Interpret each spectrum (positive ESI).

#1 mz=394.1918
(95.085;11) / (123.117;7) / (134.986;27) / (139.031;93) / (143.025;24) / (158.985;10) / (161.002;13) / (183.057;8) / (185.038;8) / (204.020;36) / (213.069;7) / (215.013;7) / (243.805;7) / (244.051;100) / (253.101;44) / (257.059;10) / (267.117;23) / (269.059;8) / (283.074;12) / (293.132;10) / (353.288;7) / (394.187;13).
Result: Formula candidates: C25H29ClNO+ (76% of fragment height); C24H29NO2P+ (93% of fragment height). Low-mass fragments fit 123.117 C9H15+, 95.085 C7H11+. Elutes at 406 s.

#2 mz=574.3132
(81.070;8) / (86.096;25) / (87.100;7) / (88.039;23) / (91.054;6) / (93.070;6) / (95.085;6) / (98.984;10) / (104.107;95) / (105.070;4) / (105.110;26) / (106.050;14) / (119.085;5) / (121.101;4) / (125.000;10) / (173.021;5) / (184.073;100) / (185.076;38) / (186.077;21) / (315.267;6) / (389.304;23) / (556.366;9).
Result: Likely the lipid LPS 22:4 (C28H48NO9P, [M+H]+). Elutes at 314 s.
Peak assignments: 389.304 C25H41O3+ | 315.267 C22H35O+ | 184.073 C5H15NO4P+ | 173.021 C3H10O6P+ | 125.000 C2H6O4P+ | 121.101 C9H13+ | 119.085 C9H11+ | 106.050 C3H8NO3+ | 105.070 C8H9+ | 104.107 C5H14NO+ | 98.984 H4O4P+ | 95.085 C7H11+ | 93.070 C7H9+ | 91.054 C7H7+ | 88.039 C3H6NO2+ | 86.096 C5H12N+ | 81.070 C6H9+

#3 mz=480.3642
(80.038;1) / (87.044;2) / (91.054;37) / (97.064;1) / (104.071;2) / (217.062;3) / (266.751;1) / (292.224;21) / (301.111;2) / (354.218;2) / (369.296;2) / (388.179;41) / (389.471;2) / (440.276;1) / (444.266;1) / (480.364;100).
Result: Ion C26H51NNaO5+, likely [M+Na]+ of C26H51NO5; structure open. Likely class: Fatty Acyls. This ion alone may not settle the call. Elutes at 363 s.
Peak assignments: 480.364 C26H51NNaO5+ (precursor) | 369.296 C20H42NaO4+ | 292.224 C16H31NNaO2+ | 91.054 C7H7+ | 87.044 C4H7O2+

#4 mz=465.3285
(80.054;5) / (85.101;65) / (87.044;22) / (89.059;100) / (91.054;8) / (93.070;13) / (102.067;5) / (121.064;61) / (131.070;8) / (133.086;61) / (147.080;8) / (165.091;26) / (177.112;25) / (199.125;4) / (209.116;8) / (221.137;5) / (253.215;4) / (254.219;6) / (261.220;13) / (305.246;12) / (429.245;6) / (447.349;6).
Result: Low-mass fragments fit 165.091 C10H13O2+, 133.086 C6H13O3+, 131.070 C6H11O3+, 121.064 C8H9O+, 93.070 C7H9+, 91.054 C7H7+, 89.059 C4H9O2+, 87.044 C4H7O2+, 85.101 C6H13+. Elutes at 340 s.

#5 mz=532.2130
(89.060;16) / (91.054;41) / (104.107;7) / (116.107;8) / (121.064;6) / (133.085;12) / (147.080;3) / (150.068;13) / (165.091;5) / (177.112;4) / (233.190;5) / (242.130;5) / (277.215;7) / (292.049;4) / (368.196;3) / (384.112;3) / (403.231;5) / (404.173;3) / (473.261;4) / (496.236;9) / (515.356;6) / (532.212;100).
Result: Precursor loses HCl to 496.236. Low-mass fragments fit 165.091 C10H13O2+, 133.085 C6H13O3+, 121.064 C8H9O+, 116.107 C6H14NO+, 104.107 C5H14NO+, 91.054 C7H7+, 89.060 C4H9O2+. Elutes at 316 s.

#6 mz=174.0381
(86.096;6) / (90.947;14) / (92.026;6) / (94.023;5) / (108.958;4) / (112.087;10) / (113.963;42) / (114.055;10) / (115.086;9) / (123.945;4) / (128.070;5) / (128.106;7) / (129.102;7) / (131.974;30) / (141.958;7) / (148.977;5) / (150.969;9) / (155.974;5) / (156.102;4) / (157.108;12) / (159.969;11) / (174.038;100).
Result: The ion is C5H5N5NaO+. This ion alone may not settle the call. Elutes at 21 s.

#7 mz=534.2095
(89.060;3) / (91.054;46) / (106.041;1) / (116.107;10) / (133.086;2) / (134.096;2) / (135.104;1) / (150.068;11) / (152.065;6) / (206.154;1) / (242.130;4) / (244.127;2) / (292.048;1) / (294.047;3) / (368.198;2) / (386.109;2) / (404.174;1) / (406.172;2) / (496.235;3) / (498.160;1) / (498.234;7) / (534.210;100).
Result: Precursor loses HCl to 498.234. Low-mass fragments fit 134.096 C9H12N+, 116.107 C6H14NO+, 91.054 C7H7+, 89.060 C4H9O2+. Elutes at 316 s.

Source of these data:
Organism: Homo sapiens
MS platform: Q Exactive
Preparation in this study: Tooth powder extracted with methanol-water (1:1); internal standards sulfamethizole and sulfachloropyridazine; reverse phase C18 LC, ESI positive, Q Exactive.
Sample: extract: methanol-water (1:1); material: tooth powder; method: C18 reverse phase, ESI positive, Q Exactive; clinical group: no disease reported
Dataset: phase2 1000 teeth
Repository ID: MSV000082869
